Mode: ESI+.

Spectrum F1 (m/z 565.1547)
409.0916,100%
379.0812,95%
427.1025,84% <C22H19O9+>
511.1235,70% <C26H23O11+ loss of 3 H2O>
391.0811,56%
481.1130,54% <C25H21O10+ loss of CH8O4>
529.1335,41% <C26H25O12+ loss of 2 H2O>
325.0706,40% <C18H13O6+>
433.0916,39% <C24H17O8+>
397.0917,38% <C21H17O8+>
499.1226,37% <C25H23O11+ loss of CH6O3>
349.0702,33%
451.1026,31% <C24H19O9+>
469.1126,30% <C24H21O10+ loss of C2H8O4>
493.1118,26% <C26H21O10+ loss of H8O4>
457.1103,23%
547.1450,22% <C26H27O13+ loss of H2O>
295.0598,21% <C17H11O5+>
337.0696,20%
463.1022,19% <C25H19O9+>
403.0804,19% <C23H15O7+>
307.0603,19% <C18H11O5+>
Annotation?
The ion is C26H29O14+. Class: Flavonoids. tR 231 s.

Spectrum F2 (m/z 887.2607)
177.0546,100% <C10H9O3+>
339.1078,20% <C16H19O8+>
675.1705,11% <C35H31O14+>
746.2641,9%
705.1814,9% <C36H33O15+>
603.1492,9% <C32H27O12+>
555.1248,7%
409.0953,6%
723.3329,5%
Best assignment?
Tentative composition C42H47O21+. tR 236 s.

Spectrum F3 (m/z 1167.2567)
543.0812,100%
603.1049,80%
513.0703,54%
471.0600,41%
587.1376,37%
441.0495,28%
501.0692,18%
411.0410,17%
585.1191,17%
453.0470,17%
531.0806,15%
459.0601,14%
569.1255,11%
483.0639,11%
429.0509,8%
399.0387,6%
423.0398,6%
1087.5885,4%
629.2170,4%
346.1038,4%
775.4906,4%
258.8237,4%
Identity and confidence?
The ion is C52H56KO28+. This ion alone may not settle the call. Some main peaks are unassigned, so the spectrum may be mixed. tR 236 s.

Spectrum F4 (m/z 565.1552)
379.0810,100%
397.0916,86% <C21H17O8+>
469.1126,71% <C24H21O10+ loss of C2H8O4>
451.1020,69% <C24H19O9+>
409.0916,66%
433.0916,44% <C24H17O8+>
427.1024,42% <C22H19O9+>
325.0701,39% <C18H13O6+>
511.1235,38% <C26H23O11+ loss of 3 H2O>
457.1132,36% <C23H21O10+>
529.1338,32% <C26H25O12+ loss of 2 H2O>
391.0809,32%
493.1128,30% <C26H21O10+ loss of H8O4>
481.1127,30% <C25H21O10+ loss of CH8O4>
349.0701,29%
499.1238,29% <C25H23O11+ loss of CH6O3>
415.1036,27% <C21H19O9+>
337.0701,23% <C19H13O6+>
445.1068,23%
547.1448,22% <C26H27O13+ loss of H2O>
421.0916,22% <C23H17O8+>
403.0807,19% <C23H15O7+>
Best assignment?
The ion is C26H29O14+. Class: Flavonoids. tR 239 s.

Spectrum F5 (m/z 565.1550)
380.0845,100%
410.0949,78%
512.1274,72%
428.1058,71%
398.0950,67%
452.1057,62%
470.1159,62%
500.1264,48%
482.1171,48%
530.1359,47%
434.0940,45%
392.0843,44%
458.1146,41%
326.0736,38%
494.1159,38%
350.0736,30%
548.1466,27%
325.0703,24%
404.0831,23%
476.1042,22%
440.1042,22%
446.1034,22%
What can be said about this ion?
The ion is C26H29O14+. This scan alone may not settle the call. Some main peaks are unassigned, so the spectrum may be mixed. tR 240 s.

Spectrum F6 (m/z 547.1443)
379.0812,100% <C21H15O7+>
451.1019,80% <C24H19O9+ loss of C2H8O4>
469.1131,75% <C24H21O10+ loss of C2H6O3>
409.0918,72% <C22H17O8+>
397.0918,64% <C21H17O8+>
511.1234,62% <C26H23O11+ loss of 2 H2O>
433.0921,54% <C24H17O8+>
427.1021,52% <C22H19O9+>
481.1129,49% <C25H21O10+ loss of CH6O3>
349.0705,39% <C20H13O6+>
391.0805,37%
529.1351,37% <C26H25O12+ loss of H2O>
325.0705,34% <C18H13O6+>
499.1227,34% <C25H23O11+ loss of CH4O2>
547.1423,30% <C26H27O13+ (precursor)>
457.1111,29%
493.1123,28% <C26H21O10+ loss of 3 H2O>
415.1045,21%
403.0795,21%
463.1026,21% <C25H19O9+ loss of CH8O4>
295.0602,20% <C17H11O5+>
421.0926,16% <C23H17O8+>
Which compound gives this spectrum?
Likely Isoschaftoside, O=c1cc(-c2ccc(O)cc2)oc2c(C3OC(CO)C(O)C(O)C3O)c(O)c(C3OCC(O)C(O)C3O)c(O)c12 or a close isomer (C26H28O14, [M+H-H2O]+). tR 240 s.
Chance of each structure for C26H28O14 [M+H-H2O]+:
Schaftoside, O=c1cc(-c2ccc(O)cc2)oc2c(C3OCC(O)C(O)C3O)c(O)c(C3OC(CO)C(O)C(O)C3O)c(O)c12, p=30%
Isoschaftoside, O=c1cc(-c2ccc(O)cc2)oc2c(C3OC(CO)C(O)C(O)C3O)c(O)c(C3OCC(O)C(O)C3O)c(O)c12, p=23%
Apigenin 6-C-glucoside 8-C-arabinoside, O=c1cc(-c2ccc(O)cc2)oc2c(C3OC(CO)C(O)C3O)c(O)c(C3OC(CO)C(O)C(O)C3O)c(O)c12, p=8%
O=c1cc(-c2ccc(O)cc2)oc2c(C3OC(CO)C(O)C(O)C3O)c(O)c(C3OC(CO)C(O)C3O)c(O)c12, p=3%
none of these, p=36%

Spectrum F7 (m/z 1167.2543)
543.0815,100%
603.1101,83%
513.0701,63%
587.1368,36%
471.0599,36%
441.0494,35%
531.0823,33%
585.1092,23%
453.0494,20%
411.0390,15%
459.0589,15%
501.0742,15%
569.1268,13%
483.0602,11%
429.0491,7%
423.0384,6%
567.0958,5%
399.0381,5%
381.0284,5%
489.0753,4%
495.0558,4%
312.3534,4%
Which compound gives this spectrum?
Tentative composition C52H56KO28+. This ion alone may not settle the call. Some main peaks are unassigned, so the spectrum may be mixed. tR 241 s.

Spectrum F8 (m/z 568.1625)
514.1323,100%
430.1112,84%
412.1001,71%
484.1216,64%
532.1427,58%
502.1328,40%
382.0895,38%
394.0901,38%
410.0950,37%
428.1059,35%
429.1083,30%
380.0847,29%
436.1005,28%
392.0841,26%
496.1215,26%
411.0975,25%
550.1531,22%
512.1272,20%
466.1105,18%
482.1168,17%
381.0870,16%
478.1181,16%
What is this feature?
Losses from the precursor: H2O to 550.1531, 2 H2O to 532.1427, 3 H2O to 514.1323. tR 243 s.

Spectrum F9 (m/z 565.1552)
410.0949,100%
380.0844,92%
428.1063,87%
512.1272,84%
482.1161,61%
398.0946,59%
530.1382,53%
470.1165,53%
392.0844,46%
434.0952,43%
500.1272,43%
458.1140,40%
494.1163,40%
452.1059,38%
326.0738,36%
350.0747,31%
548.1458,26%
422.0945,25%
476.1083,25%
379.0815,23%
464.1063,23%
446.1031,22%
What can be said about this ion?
The ion is C26H29O14+. This scan alone may not settle the call. tR 245 s.

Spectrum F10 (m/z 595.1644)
439.1026,100%
457.1127,95% <C23H21O10+>
541.1342,95% <C27H25O12+ loss of 3 H2O>
481.1129,79% <C25H21O10+>
409.0919,76%
511.1236,71% <C26H23O11+ loss of CH8O4>
421.0913,67%
427.1024,53% <C22H19O9+>
559.1418,48%
463.1029,46% <C25H19O9+>
379.0824,44%
391.0813,39%
523.1237,38% <C27H23O11+ loss of H8O4>
529.1370,33%
505.1159,27%
475.1092,24% <C19H23O14+>
355.0805,24% <C19H15O7+>
577.1522,21%
325.0703,21% <C18H13O6+>
493.1130,20% <C26H21O10+>
499.1258,20% <C25H23O11+ loss of C2H8O4>
287.0550,18% <C15H11O6+>
Best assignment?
The ion is C27H31O15+. tR 245 s.

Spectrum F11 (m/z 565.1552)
379.0810,100%
397.0918,81% <C21H17O8+>
469.1126,70% <C24H21O10+ loss of C2H8O4>
409.0919,63%
451.1020,52% <C24H19O9+>
325.0704,45% <C18H13O6+>
457.1131,43% <C23H21O10+>
511.1236,42% <C26H23O11+ loss of 3 H2O>
427.1030,41% <C22H19O9+>
433.0917,37% <C24H17O8+>
529.1339,36% <C26H25O12+ loss of 2 H2O>
481.1129,33% <C25H21O10+ loss of CH8O4>
493.1134,31% <C26H21O10+ loss of H8O4>
391.0811,29%
499.1234,29% <C25H23O11+ loss of CH6O3>
421.0915,28% <C23H17O8+>
337.0707,27% <C19H13O6+>
415.1033,25% <C21H19O9+>
349.0703,24%
439.1027,23% <C23H19O9+>
403.0811,23% <C23H15O7+>
547.1448,23% <C26H27O13+ loss of H2O>
What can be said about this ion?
The ion is C26H29O14+. tR 246 s.

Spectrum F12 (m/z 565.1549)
379.0812,100%
409.0916,72%
427.1026,66% <C22H19O9+>
397.0918,66% <C21H17O8+>
511.1245,56% <C26H23O11+ loss of 3 H2O>
469.1135,54% <C24H21O10+ loss of C2H8O4>
325.0703,50% <C18H13O6+>
481.1128,46% <C25H21O10+ loss of CH8O4>
391.0810,44%
529.1338,38% <C26H25O12+ loss of 2 H2O>
451.1025,37% <C24H19O9+>
493.1134,35% <C26H21O10+ loss of H8O4>
433.0921,35% <C24H17O8+>
457.1123,33% <C23H21O10+>
349.0703,32%
403.0798,26%
499.1231,25% <C25H23O11+ loss of CH6O3>
337.0714,25% <C19H13O6+>
445.1046,21%
547.1422,21%
439.1018,21% <C23H19O9+>
421.0909,20% <C23H17O8+>
What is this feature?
The ion is C26H29O14+. Class: Flavonoids. tR 247 s.

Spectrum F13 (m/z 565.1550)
379.0811,100%
409.0918,96%
427.1026,74% <C22H19O9+>
397.0917,73% <C21H17O8+>
511.1239,64% <C26H23O11+ loss of 3 H2O>
469.1134,55% <C24H21O10+ loss of C2H8O4>
325.0703,51% <C18H13O6+>
391.0811,50%
481.1130,50% <C25H21O10+ loss of CH8O4>
457.1127,47% <C23H21O10+>
433.0913,46% <C24H17O8+>
529.1342,42% <C26H25O12+ loss of 2 H2O>
451.1017,41% <C24H19O9+>
499.1236,38% <C25H23O11+ loss of CH6O3>
493.1133,34% <C26H21O10+ loss of H8O4>
349.0707,33%
337.0706,26% <C19H13O6+>
547.1443,24% <C26H27O13+ loss of H2O>
403.0811,23% <C23H15O7+>
445.1018,22%
421.0922,20% <C23H17O8+>
439.1030,20% <C23H19O9+>
Identity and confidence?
The ion is C26H29O14+. Class: Flavonoids. tR 249 s.

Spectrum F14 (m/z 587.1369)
587.1381,100% <C26H28NaO14+ (precursor)>
569.1266,88% <C26H26NaO13+ loss of H2O>
497.1041,28% <C23H22NaO11+ loss of C3H6O3>
551.1154,26%
479.0950,23% <C23H20NaO10+>
467.0952,11% <C22H20NaO10+>
533.1039,11%
509.1064,10%
527.1163,9% <C24H24NaO12+ loss of C2H4O2>
449.0854,7%
437.0834,6% <C21H18NaO9+>
Annotation?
Tentatively Schaftoside, O=c1cc(-c2ccc(O)cc2)oc2c(C3OCC(O)C(O)C3O)c(O)c(C3OC(CO)C(O)C(O)C3O)c(O)c12 (C26H28O14, [M+Na]+). Class: Flavonoids. tR 251 s.
Chance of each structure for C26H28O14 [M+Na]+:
Schaftoside, O=c1cc(-c2ccc(O)cc2)oc2c(C3OCC(O)C(O)C3O)c(O)c(C3OC(CO)C(O)C(O)C3O)c(O)c12, p=62%
Isoschaftoside, O=c1cc(-c2ccc(O)cc2)oc2c(C3OC(CO)C(O)C(O)C3O)c(O)c(C3OCC(O)C(O)C3O)c(O)c12, p=11%
COc1ccc(-c2cc(=O)c3c(O)c(C4OCC(O)C(O)C4O)c(O)c(C4OCC(O)C(O)C4O)c3o2)cc1O, p=3%
none of these, p=24%

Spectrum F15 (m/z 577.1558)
481.1130,100% <C25H21O10+ loss of C2H8O4>
427.1022,34% <C22H19O9+>
541.1342,30% <C27H25O12+ loss of 2 H2O>
511.1235,29% <C26H23O11+ loss of CH6O3>
559.1440,28% <C27H27O13+ loss of H2O>
457.1126,27% <C23H21O10+>
407.0760,27%
323.0545,20% <C18H11O6+>
409.0918,20% <C22H17O8+>
523.1238,19% <C27H23O11+ loss of 3 H2O>
353.0652,15% <C19H13O7+>
439.1026,15% <C23H19O9+>
463.1028,14% <C25H19O9+>
419.0761,13%
577.1519,11% <C27H29O14+ (precursor)>
437.0863,10%
505.1142,10% <C27H21O10+ loss of H8O4>
493.1135,9% <C26H21O10+ loss of CH8O4>
377.0657,8%
497.1068,8% <C25H21O11+ loss of C2H8O3>
391.0817,8%
421.0909,7%
What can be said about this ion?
Ion C27H29O14+, likely [M+H]+ of C27H28O14; structure open. tR 251 s.

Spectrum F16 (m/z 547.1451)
409.0917,100% <C22H17O8+>
511.1237,87% <C26H23O11+ loss of 2 H2O>
427.1026,85% <C22H19O9+>
379.0812,70% <C21H15O7+>
391.0809,64%
481.1126,59% <C25H21O10+ loss of CH6O3>
433.0910,43% <C24H17O8+>
529.1339,41% <C26H25O12+ loss of H2O>
349.0698,34% <C20H13O6+>
493.1128,34% <C26H21O10+ loss of 3 H2O>
325.0703,31% <C18H13O6+>
451.1019,23% <C24H19O9+ loss of C2H8O4>
499.1218,23%
295.0598,21% <C17H11O5+>
397.0913,21% <C21H17O8+>
463.1019,21% <C25H19O9+ loss of CH8O4>
361.0692,18%
445.0914,17% <C25H17O8+>
475.1027,17% <C26H19O9+ loss of H8O4>
385.1612,17%
547.1456,16% <C26H27O13+ (precursor)>
307.0602,16% <C18H11O5+>
Annotation?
Likely Isoschaftoside, O=c1cc(-c2ccc(O)cc2)oc2c(C3OC(CO)C(O)C(O)C3O)c(O)c(C3OCC(O)C(O)C3O)c(O)c12 or a close isomer (C26H28O14, [M+H-H2O]+). Class: Flavonoids. tR 252 s.
Chance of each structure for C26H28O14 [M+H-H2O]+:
Schaftoside, O=c1cc(-c2ccc(O)cc2)oc2c(C3OCC(O)C(O)C3O)c(O)c(C3OC(CO)C(O)C(O)C3O)c(O)c12, p=30%
Isoschaftoside, O=c1cc(-c2ccc(O)cc2)oc2c(C3OC(CO)C(O)C(O)C3O)c(O)c(C3OCC(O)C(O)C3O)c(O)c12, p=23%
Apigenin 6-C-glucoside 8-C-arabinoside, O=c1cc(-c2ccc(O)cc2)oc2c(C3OC(CO)C(O)C3O)c(O)c(C3OC(CO)C(O)C(O)C3O)c(O)c12, p=8%
O=c1cc(-c2ccc(O)cc2)oc2c(C3OC(CO)C(O)C(O)C3O)c(O)c(C3OC(CO)C(O)C3O)c(O)c12, p=3%
none of these, p=36%

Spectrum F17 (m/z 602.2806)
167.0703,100% <C9H11O3+>
405.1906,37% <C22H29O7+>
193.0860,35% <C11H13O3+>
355.1540,32%
163.0753,25% <C10H11O2+>
387.1804,24%
181.0857,8% <C10H13O3+>
179.0696,8% <C10H11O3+>
323.1277,6% <C20H19O4+>
177.0912,6% <C11H13O2+>
151.0757,6% <C9H11O2+>
233.1174,5% <C14H17O3+>
237.1119,5% <C13H17O4+>
161.0593,4% <C10H9O2+>
201.0900,3%
Which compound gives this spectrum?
Tentatively COc1cc(CC(CO)C(COC2OC(CO)C(O)C(O)C2O)Cc2cc(OC)c(O)c(OC)c2)cc(OC)c1O or a related isomer (C28H40O13, [M+NH4]+). Class: Lignan glycosides. tR 252 s.
Chance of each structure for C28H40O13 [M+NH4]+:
COc1cc(CC(CO)C(COC2OC(CO)C(O)C(O)C2O)Cc2cc(OC)c(O)c(OC)c2)cc(OC)c1O, p=23%
COCC(Cc1cc(OC)c(O)c(OC)c1)C(COC1OC(CO)C(O)C(O)C1O)Cc1cc(O)c(O)c(OC)c1, p=4%
COc1cc(CC(CO)C(CO)Cc2cc(OC)c(OC3OC(CO)C(O)C(O)C3O)c(OC)c2)cc(OC)c1O, p=3%
none of these, p=70%

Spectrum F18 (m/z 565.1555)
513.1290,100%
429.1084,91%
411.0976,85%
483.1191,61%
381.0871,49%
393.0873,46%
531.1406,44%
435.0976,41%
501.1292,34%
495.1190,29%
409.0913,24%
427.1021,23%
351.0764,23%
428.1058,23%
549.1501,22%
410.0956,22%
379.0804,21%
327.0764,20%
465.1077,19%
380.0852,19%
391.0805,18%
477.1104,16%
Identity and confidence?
The ion is C26H29O14+. This scan alone may not settle the call. Some main peaks are unassigned, so the spectrum may be mixed. tR 253 s.

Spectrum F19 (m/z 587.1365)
587.1375,100% <C26H28NaO14+ (precursor)>
569.1265,91% <C26H26NaO13+ loss of H2O>
551.1164,24%
497.1055,17% <C23H22NaO11+ loss of C3H6O3>
509.1037,16%
479.0944,13% <C23H20NaO10+>
527.1184,10%
467.0970,9%
533.1047,9%
449.0863,7%
461.0814,5%
437.0856,4%
569.0367,4%
515.0964,3%
377.0642,3%
163.0746,3%
Best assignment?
Tentatively Schaftoside, O=c1cc(-c2ccc(O)cc2)oc2c(C3OCC(O)C(O)C3O)c(O)c(C3OC(CO)C(O)C(O)C3O)c(O)c12 (C26H28O14, [M+Na]+). tR 255 s.
Chance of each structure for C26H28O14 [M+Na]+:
Schaftoside, O=c1cc(-c2ccc(O)cc2)oc2c(C3OCC(O)C(O)C3O)c(O)c(C3OC(CO)C(O)C(O)C3O)c(O)c12, p=62%
Isoschaftoside, O=c1cc(-c2ccc(O)cc2)oc2c(C3OC(CO)C(O)C(O)C3O)c(O)c(C3OCC(O)C(O)C3O)c(O)c12, p=11%
COc1ccc(-c2cc(=O)c3c(O)c(C4OCC(O)C(O)C4O)c(O)c(C4OCC(O)C(O)C4O)c3o2)cc1O, p=3%
none of these, p=24%

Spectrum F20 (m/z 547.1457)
511.1236,100% <C26H23O11+ loss of 2 H2O>
427.1024,65% <C22H19O9+>
409.0917,63% <C22H17O8+>
529.1337,53% <C26H25O12+ loss of H2O>
493.1126,32% <C26H21O10+ loss of 3 H2O>
391.0805,28%
433.0915,24% <C24H17O8+>
379.0813,22% <C21H15O7+>
547.1508,21% <C26H27O13+ (precursor)>
481.1132,20% <C25H21O10+ loss of CH6O3>
451.1019,19% <C24H19O9+ loss of C2H8O4>
325.0705,14% <C18H13O6+>
397.0929,13% <C21H17O8+>
349.0705,13% <C20H13O6+>
475.1039,13% <C26H19O9+ loss of H8O4>
385.1624,9%
463.1022,9% <C25H19O9+ loss of CH8O4>
457.1002,9%
295.0598,8% <C17H11O5+>
445.0934,7% <C25H17O8+>
421.0905,6%
439.1036,5% <C23H19O9+>
Annotation?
Likely Isoschaftoside, O=c1cc(-c2ccc(O)cc2)oc2c(C3OC(CO)C(O)C(O)C3O)c(O)c(C3OCC(O)C(O)C3O)c(O)c12 or a close isomer (C26H28O14, [M+H-H2O]+). Class: Flavonoids. tR 256 s.
Chance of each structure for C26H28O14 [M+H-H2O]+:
Schaftoside, O=c1cc(-c2ccc(O)cc2)oc2c(C3OCC(O)C(O)C3O)c(O)c(C3OC(CO)C(O)C(O)C3O)c(O)c12, p=30%
Isoschaftoside, O=c1cc(-c2ccc(O)cc2)oc2c(C3OC(CO)C(O)C(O)C3O)c(O)c(C3OCC(O)C(O)C3O)c(O)c12, p=23%
Apigenin 6-C-glucoside 8-C-arabinoside, O=c1cc(-c2ccc(O)cc2)oc2c(C3OC(CO)C(O)C3O)c(O)c(C3OC(CO)C(O)C(O)C3O)c(O)c12, p=8%
O=c1cc(-c2ccc(O)cc2)oc2c(C3OC(CO)C(O)C(O)C3O)c(O)c(C3OC(CO)C(O)C3O)c(O)c12, p=3%
none of these, p=36%

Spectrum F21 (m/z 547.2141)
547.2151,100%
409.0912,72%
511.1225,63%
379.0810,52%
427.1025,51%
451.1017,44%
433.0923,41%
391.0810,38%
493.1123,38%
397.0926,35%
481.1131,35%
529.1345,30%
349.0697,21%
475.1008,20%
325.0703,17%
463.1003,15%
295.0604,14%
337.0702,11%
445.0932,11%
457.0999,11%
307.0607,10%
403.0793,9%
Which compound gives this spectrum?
Tentative composition C26H36NaO11+. This scan alone may not settle the call. Some main peaks are unassigned, so the spectrum may be mixed. tR 256 s.

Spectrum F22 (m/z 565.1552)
379.0811,100%
409.0915,77%
397.0916,69% <C21H17O8+>
427.1025,67% <C22H19O9+>
511.1236,66% <C26H23O11+ loss of 3 H2O>
469.1129,60% <C24H21O10+ loss of C2H8O4>
325.0705,51% <C18H13O6+>
451.1021,48% <C24H19O9+>
481.1131,44% <C25H21O10+ loss of CH8O4>
391.0805,41%
529.1343,40% <C26H25O12+ loss of 2 H2O>
433.0921,39% <C24H17O8+>
457.1121,37% <C23H21O10+>
493.1126,34% <C26H21O10+ loss of H8O4>
349.0703,33%
499.1233,32% <C25H23O11+ loss of CH6O3>
337.0704,26% <C19H13O6+>
421.0917,22% <C23H17O8+>
403.0790,22%
439.1023,21% <C23H19O9+>
475.1025,20% <C26H19O9+ loss of H10O5>
445.1022,20%
Annotation?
The ion is C26H29O14+. tR 257 s.

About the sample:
Organism or sample type: Lespedeza hirta
Mass spectrometer: Orbitrap Fusion
Run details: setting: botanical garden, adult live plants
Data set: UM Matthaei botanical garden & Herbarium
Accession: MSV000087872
